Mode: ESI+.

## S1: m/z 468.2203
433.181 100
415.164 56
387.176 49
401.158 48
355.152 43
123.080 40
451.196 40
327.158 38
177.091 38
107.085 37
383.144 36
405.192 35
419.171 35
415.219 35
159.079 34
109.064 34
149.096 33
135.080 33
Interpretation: Fragments with one fitting formula: 149.096 C10H13O+, 123.080 C8H11O+, 109.064 C7H9O+, 107.085 C8H11+. tR 6.8 min.

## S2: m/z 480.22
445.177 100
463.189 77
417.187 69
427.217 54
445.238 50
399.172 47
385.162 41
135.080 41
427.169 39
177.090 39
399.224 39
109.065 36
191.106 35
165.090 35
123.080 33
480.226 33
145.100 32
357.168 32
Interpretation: Fragments with one fitting formula: 145.100 C11H13+, 135.080 C9H11O+, 123.080 C8H11O+, 109.065 C7H9O+. tR 6.9 min.

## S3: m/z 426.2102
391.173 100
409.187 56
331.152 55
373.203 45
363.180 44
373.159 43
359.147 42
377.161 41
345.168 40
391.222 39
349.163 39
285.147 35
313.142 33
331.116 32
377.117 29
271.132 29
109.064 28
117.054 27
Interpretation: Fragments with one fitting formula: 117.054 C5H9O3+, 109.064 C7H9O+. tR 6.9 min.

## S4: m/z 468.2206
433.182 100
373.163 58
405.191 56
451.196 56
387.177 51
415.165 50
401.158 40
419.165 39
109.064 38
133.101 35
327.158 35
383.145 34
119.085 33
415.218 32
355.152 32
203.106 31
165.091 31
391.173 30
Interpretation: Fragments with one fitting formula: 165.091 C10H13O2+, 133.101 C10H13+, 119.085 C9H11+, 109.064 C7H9O+. tR 6.9 min.

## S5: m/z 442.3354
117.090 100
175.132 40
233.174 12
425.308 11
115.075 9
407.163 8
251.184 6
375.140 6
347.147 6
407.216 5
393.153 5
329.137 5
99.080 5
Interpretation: Fragments with one fitting formula: 117.090 C6H13O2+, 115.075 C6H11O2+. tR 6.9 min.

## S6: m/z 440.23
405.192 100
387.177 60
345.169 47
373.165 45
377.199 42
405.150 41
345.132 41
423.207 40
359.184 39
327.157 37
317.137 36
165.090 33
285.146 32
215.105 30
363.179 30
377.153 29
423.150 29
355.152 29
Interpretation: No annotation. tR 7.0 min.

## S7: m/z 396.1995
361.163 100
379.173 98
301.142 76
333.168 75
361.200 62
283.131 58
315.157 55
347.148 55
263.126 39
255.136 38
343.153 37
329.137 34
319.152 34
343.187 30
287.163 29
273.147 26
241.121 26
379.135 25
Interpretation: No annotation. tR 7.0 min.

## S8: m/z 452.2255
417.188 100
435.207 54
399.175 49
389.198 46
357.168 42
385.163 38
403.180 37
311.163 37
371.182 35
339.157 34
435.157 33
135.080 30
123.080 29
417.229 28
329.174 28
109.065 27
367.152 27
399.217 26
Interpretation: Fragments with one fitting formula: 135.080 C9H11O+, 123.080 C8H11O+, 109.065 C7H9O+. tR 7.0 min.

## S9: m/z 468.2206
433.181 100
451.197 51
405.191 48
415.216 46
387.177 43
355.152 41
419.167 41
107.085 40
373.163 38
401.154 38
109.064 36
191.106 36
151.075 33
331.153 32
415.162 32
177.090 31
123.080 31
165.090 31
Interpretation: Fragments with one fitting formula: 123.080 C8H11O+, 109.064 C7H9O+, 107.085 C8H11+. tR 7.0 min.

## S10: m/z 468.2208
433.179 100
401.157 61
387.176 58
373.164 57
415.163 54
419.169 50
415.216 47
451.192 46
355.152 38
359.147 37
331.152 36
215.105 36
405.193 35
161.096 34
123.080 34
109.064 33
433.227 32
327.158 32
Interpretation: Fragments with one fitting formula: 123.080 C8H11O+, 109.064 C7H9O+. tR 7.1 min.

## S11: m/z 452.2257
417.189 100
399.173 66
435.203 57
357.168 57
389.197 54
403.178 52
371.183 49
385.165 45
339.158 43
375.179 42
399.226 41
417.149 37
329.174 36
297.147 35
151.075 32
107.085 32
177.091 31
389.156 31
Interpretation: Fragments with one fitting formula: 151.075 C9H11O2+, 107.085 C8H11+. tR 7.1 min.

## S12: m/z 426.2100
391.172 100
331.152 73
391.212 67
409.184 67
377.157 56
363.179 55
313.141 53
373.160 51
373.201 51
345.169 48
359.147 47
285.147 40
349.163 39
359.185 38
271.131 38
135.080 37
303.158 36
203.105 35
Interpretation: Fragments with one fitting formula: 135.080 C9H11O+. tR 7.2 min.

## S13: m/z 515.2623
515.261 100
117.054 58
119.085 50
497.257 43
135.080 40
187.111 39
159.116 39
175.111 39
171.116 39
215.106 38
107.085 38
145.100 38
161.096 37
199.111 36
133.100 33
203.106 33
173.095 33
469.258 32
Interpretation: Fragments with one fitting formula: 171.116 C13H15+, 159.116 C12H15+, 145.100 C11H13+, 135.080 C9H11O+, 133.100 C10H13+, 119.085 C9H11+, 117.054 C5H9O3+, 107.085 C8H11+. tR 7.2 min.

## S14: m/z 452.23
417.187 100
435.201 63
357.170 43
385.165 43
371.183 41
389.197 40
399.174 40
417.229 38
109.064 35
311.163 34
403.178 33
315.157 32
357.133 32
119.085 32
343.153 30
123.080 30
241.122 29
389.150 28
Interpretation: Fragments with one fitting formula: 123.080 C8H11O+, 119.085 C9H11+, 109.064 C7H9O+. tR 7.2 min.

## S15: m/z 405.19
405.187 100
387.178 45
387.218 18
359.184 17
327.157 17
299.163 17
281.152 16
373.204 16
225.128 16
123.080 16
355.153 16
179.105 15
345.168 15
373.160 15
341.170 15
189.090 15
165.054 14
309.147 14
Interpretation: Fragments with one fitting formula: 123.080 C8H11O+. tR 7.3 min.

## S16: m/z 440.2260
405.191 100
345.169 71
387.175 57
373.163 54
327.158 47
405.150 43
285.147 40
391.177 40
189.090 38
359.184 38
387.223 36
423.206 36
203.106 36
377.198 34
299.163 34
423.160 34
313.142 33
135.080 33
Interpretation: No annotation. tR 7.4 min.

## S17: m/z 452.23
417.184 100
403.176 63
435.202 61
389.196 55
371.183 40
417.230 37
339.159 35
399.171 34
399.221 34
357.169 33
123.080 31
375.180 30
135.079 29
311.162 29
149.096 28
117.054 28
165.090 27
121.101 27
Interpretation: Fragments with one fitting formula: 149.096 C10H13O+, 123.080 C8H11O+, 121.101 C9H13+, 117.054 C5H9O3+. tR 7.6 min.

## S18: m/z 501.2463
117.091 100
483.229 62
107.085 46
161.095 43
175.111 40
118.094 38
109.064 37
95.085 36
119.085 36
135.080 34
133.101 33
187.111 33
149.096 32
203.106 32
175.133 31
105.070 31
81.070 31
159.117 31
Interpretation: Fragments with one fitting formula: 159.117 C12H15+, 149.096 C10H13O+, 135.080 C9H11O+, 133.101 C10H13+, 119.085 C9H11+, 117.091 C6H13O2+, 109.064 C7H9O+, 107.085 C8H11+, 105.070 C8H9+, 95.085 C7H11+, 81.070 C6H9+. tR 7.6 min.

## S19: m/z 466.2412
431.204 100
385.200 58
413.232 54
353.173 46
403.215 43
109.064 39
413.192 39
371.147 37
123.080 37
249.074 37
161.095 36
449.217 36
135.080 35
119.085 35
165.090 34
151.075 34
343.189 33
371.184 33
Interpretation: Fragments with one fitting formula: 135.080 C9H11O+, 123.080 C8H11O+, 119.085 C9H11+, 109.064 C7H9O+. tR 7.7 min.

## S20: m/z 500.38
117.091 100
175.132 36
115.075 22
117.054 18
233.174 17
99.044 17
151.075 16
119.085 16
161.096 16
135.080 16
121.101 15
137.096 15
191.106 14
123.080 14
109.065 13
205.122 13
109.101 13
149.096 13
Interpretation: Fragments with one fitting formula: 151.075 C9H11O2+, 149.096 C10H13O+, 137.096 C9H13O+, 135.080 C9H11O+, 123.080 C8H11O+, 121.101 C9H13+, 119.085 C9H11+, 117.091 C6H13O2+, 117.054 C5H9O3+, 115.075 C6H11O2+, 109.101 C8H13+, 109.065 C7H9O+, 99.044 C5H7O2+. tR 7.8 min.

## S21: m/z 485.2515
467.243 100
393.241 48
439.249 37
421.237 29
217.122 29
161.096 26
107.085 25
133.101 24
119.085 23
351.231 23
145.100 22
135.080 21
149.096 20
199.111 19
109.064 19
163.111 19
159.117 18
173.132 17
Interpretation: Fragments with one fitting formula: 173.132 C13H17+, 163.111 C11H15O+, 159.117 C12H15+, 149.096 C10H13O+, 145.100 C11H13+, 135.080 C9H11O+, 133.101 C10H13+, 119.085 C9H11+, 109.064 C7H9O+, 107.085 C8H11+. tR 7.9 min.

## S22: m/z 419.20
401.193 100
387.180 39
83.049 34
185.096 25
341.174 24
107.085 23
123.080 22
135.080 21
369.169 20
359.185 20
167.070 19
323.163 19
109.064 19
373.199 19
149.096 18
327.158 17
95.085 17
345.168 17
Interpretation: Fragments with one fitting formula: 149.096 C10H13O+, 135.080 C9H11O+, 123.080 C8H11O+, 109.064 C7H9O+, 107.085 C8H11+, 95.085 C7H11+, 83.049 C5H7O+. tR 7.9 min.

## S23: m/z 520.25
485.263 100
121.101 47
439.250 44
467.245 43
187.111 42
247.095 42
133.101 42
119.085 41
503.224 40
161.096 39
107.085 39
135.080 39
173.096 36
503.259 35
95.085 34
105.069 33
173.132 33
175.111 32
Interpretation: Fragments with one fitting formula: 173.132 C13H17+, 135.080 C9H11O+, 133.101 C10H13+, 121.101 C9H13+, 119.085 C9H11+, 107.085 C8H11+, 105.069 C8H9+, 95.085 C7H11+. tR 7.9 min.

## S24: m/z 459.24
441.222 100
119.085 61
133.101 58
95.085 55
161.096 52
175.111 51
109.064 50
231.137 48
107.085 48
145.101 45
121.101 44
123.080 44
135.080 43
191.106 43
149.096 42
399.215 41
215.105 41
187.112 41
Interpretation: Fragments with one fitting formula: 149.096 C10H13O+, 145.101 C11H13+, 135.080 C9H11O+, 133.101 C10H13+, 123.080 C8H11O+, 121.101 C9H13+, 119.085 C9H11+, 109.064 C7H9O+, 107.085 C8H11+, 95.085 C7H11+. tR 7.9 min.

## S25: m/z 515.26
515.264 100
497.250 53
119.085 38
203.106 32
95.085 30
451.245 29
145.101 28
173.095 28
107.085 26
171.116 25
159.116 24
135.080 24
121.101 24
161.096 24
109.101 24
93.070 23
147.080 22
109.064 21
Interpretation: Fragments with one fitting formula: 171.116 C13H15+, 159.116 C12H15+, 145.101 C11H13+, 135.080 C9H11O+, 121.101 C9H13+, 119.085 C9H11+, 109.101 C8H13+, 109.064 C7H9O+, 107.085 C8H11+, 95.085 C7H11+, 93.070 C7H9+. tR 8.2 min.

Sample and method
Source given for the study: environmental samples
Instrument: Q Exactive
Study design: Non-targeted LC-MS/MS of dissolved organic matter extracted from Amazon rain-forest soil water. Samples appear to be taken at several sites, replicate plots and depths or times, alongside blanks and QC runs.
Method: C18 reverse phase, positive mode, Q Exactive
Material: soil dissolved organic matter
Setting: Amazon rain-forest soil
Extract: solid phase extraction (PPL), methanol
Title: Soil DOM
